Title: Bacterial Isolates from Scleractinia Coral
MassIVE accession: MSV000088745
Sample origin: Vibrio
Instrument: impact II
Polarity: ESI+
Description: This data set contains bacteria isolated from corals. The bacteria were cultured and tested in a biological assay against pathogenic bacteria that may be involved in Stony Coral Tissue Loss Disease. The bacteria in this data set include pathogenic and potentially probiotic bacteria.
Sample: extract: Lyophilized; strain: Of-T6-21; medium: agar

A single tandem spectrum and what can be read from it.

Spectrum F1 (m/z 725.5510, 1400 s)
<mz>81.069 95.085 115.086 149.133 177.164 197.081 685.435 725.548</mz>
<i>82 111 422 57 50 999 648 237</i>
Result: Small ions: 149.133 C11H17+, 115.086 C5H11N2O+, 95.085 C7H11+, 81.069 C6H9+. No confident formula. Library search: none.
